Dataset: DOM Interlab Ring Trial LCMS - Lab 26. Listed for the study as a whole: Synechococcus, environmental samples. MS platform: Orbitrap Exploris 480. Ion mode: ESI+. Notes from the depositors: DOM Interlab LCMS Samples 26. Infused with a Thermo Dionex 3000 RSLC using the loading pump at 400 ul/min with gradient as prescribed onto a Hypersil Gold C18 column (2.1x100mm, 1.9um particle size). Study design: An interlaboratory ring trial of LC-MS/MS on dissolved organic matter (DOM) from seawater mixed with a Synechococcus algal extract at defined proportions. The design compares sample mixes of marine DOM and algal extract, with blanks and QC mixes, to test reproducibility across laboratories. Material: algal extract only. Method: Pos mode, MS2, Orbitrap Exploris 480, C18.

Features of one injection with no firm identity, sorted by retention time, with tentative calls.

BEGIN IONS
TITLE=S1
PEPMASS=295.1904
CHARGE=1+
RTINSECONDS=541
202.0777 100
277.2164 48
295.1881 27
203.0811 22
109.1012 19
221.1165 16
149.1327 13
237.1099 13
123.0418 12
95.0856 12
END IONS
Ion formula probably C17H27O4+. The call may need more than this one scan.

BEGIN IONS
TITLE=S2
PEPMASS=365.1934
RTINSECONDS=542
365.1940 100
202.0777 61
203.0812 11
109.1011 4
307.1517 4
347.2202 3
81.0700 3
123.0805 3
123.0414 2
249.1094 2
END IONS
Ion formula probably C18H30NaO6+. This ion alone may not settle the call.

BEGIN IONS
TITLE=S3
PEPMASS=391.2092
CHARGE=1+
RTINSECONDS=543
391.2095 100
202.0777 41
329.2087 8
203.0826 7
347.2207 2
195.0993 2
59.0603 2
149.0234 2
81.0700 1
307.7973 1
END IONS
Ranked ion formulas (unconfirmed): C20H32NaO6+, score 0.19. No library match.

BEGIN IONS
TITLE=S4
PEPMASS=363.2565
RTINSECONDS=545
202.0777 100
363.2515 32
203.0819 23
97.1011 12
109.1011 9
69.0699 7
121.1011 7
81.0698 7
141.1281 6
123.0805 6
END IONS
Small ions: 123.0805 C8H11O+, 121.1011 C9H13+, 109.1011 C8H13+, 97.1011 C7H13+, 81.0698 C6H9+, 69.0699 C5H9+. No formula scored well. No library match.

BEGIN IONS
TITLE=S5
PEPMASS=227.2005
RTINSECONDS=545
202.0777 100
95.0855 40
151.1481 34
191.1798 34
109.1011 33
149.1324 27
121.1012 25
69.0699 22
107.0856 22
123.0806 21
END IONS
Ion C14H27O2+, likely [M+H]+ of C14H26O2; structure open.
Assigned peaks: m/z 69.0699 C5H9+ (C9H18O2 lost); m/z 95.0855 C7H11+ (C7H16O2 lost); m/z 107.0856 C8H11+ (C6H16O2 lost); m/z 109.1011 C8H13+ (C6H14O2 lost); m/z 121.1012 C9H13+ (C5H14O2 lost); m/z 123.0806 C8H11O+ (C6H16O lost); m/z 149.1324 C11H17+ (C3H10O2 lost); m/z 151.1481 C11H19+ (C3H8O2 lost); m/z 191.1798 C14H23+ (2 H2O lost)

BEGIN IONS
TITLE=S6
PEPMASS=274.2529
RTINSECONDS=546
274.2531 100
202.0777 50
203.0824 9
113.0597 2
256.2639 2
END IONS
Ion formula probably C19H32N+.

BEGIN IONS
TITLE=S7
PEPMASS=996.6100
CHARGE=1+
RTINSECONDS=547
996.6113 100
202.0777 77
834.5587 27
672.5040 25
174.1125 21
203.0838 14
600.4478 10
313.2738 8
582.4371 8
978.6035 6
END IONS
Mass differences fit C6H10O5 to 834.5587, C12H20O10 to 672.5040. Small ions: 174.1125 C8H16NO3+. No formula scored well. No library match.

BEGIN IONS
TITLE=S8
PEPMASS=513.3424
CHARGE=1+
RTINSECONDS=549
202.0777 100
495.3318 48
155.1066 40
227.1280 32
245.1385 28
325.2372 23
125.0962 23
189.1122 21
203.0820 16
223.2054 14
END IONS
Ion formula probably C28H49O8+.
Assigned peaks: m/z 125.0962 C8H13O+; m/z 155.1066 C9H15O2+; m/z 189.1122 C9H17O4+; m/z 223.2054 C15H27O+; m/z 227.1280 C12H19O4+; m/z 245.1385 C12H21O5+; m/z 325.2372 C19H33O4+ (C9H16O4 lost); m/z 495.3318 C28H47O7+ (H2O lost)

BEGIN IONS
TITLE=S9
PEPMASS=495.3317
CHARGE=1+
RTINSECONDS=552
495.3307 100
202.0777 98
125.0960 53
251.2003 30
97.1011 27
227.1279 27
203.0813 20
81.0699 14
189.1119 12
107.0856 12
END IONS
Ranked ion formulas (unconfirmed): C28H47O7+, score 0.87. The first would be C28H46O7 as [M+H]+. Under C28H47O7+: peaks explained: 251.2003 C16H27O2+, 227.1279 C12H19O4+, 189.1119 C9H17O4+, 125.0960 C8H13O+, 107.0856 C8H11+, 97.1011 C7H13+, 81.0699 C6H9+. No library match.

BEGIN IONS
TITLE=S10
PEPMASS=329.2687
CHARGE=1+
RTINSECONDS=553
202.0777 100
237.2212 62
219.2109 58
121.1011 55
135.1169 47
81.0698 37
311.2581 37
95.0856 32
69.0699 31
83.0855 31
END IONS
Composition C19H37O4+; not identified further.
Assigned peaks: m/z 69.0699 C5H9+; m/z 81.0698 C6H9+; m/z 83.0855 C6H11+; m/z 95.0856 C7H11+; m/z 121.1011 C9H13+; m/z 135.1169 C10H15+ (C9H22O4 lost); m/z 219.2109 C16H27+ (C3H10O4 lost); m/z 237.2212 C16H29O+ (C3H8O3 lost); m/z 311.2581 C19H35O3+ (H2O lost)

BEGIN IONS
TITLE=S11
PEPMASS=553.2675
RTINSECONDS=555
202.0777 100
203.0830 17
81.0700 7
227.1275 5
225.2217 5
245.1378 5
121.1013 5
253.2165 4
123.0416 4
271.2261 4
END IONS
Small ions: 81.0700 C6H9+. Ranked ion formulas (unconfirmed): C32H38N2NaO5+, score 0.17. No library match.

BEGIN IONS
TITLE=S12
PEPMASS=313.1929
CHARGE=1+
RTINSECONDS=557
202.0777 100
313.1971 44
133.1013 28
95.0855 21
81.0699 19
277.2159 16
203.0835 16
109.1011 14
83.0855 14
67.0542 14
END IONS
Mass differences fit HCl to 277.2159. Small ions: 133.1013 C10H13+, 109.1011 C8H13+, 95.0855 C7H11+, 83.0855 C6H11+, 81.0699 C6H9+, 67.0542 C5H7+. No formula scored well. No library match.

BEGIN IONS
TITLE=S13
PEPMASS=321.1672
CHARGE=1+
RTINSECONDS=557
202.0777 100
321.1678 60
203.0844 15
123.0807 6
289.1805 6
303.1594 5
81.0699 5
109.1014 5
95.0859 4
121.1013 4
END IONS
Composition C16H26NaO5+; not identified further. This ion alone may not settle the call.

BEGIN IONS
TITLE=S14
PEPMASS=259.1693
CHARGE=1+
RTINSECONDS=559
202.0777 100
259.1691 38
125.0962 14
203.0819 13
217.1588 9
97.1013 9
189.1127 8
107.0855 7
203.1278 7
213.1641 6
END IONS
Ion formula probably C17H23O2+. Much of the strong signal is not assigned to this ion.

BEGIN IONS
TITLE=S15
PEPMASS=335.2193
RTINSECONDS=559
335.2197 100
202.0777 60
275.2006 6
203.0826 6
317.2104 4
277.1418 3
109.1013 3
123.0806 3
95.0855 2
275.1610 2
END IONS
Ion formula probably C18H32NaO4+. The call may need more than this one scan.
